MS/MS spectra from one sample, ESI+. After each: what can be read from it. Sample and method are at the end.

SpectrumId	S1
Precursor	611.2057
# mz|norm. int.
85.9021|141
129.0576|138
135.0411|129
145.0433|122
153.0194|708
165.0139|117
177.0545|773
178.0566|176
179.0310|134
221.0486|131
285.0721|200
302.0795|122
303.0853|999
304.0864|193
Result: Tentative composition C28H35O15+. Confidence 0.66. It comes off at 3.2 min.
Chance of each structure for C28H34O15 [M+H]+: Neohesperidin, COc1ccc(C2CC(=O)c3c(O)cc(OC4OC(CO)C(O)C(O)C4OC4OC(C)C(O)C(O)C4O)cc3O2)cc1O 0.11; none of these 0.89

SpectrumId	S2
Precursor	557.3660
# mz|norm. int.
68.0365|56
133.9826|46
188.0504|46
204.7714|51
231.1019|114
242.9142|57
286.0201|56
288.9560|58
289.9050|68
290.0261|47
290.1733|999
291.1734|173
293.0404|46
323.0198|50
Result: Tentative composition C38H45N4+. This ion alone may not settle the call. Some main peaks are unassigned, so the spectrum may be mixed. It comes off at 3.3 min.

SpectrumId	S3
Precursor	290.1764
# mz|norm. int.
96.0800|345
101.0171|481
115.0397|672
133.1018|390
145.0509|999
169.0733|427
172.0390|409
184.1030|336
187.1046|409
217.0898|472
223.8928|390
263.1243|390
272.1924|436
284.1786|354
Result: Tentative composition C17H24NO3+. This ion alone may not settle the call. Some main peaks are unassigned, so the spectrum may be mixed. It comes off at 3.3 min.

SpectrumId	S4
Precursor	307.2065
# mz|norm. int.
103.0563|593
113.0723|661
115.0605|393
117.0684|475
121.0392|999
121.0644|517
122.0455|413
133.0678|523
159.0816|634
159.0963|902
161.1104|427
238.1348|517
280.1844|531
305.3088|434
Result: Tentative composition C22H27O+. This ion alone may not settle the call. Some main peaks are unassigned, so the spectrum may be mixed. It comes off at 4.3 min.

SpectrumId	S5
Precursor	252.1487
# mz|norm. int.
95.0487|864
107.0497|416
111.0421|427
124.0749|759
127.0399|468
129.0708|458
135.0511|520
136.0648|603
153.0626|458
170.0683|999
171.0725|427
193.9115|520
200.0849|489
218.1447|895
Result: Tentative composition C11H18N5O2+. This scan alone may not settle the call. Some main peaks are unassigned, so the spectrum may be mixed. It comes off at 4.4 min.

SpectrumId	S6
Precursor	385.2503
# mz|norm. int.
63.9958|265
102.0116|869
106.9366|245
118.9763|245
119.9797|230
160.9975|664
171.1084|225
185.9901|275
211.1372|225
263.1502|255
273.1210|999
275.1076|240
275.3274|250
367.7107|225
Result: Tentative composition C19H37N4S2+. This scan alone may not settle the call. It comes off at 8.3 min.

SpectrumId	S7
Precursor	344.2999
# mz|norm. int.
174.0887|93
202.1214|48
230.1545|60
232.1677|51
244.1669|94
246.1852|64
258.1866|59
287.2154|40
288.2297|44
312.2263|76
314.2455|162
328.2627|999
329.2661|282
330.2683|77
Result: Tentative composition C23H38NO+. Confidence 0.78. It comes off at 8.4 min.

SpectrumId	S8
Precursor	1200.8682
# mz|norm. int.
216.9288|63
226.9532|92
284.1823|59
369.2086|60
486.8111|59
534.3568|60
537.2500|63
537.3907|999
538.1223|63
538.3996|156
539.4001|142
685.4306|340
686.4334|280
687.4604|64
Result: Tentative composition C63H114N11O11+. Some main peaks are unassigned, so the spectrum may be mixed. It comes off at 9.2 min.

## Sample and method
Mass spectrometer: maXis
Preparation in this study: Stock compounds (10 mM DMSO) pooled per row into methanol, diluted to 10 µM; Kinetex C18 column, 7 min water-acetonitrile gradient with 0.1% formic acid; Bruker maXis qTOF, positive ESI, data-dependent MS/MS.
Run type: standard
Dose: 10 µM
Extract: methanol
Study: NIH Pharmacologically Active Library
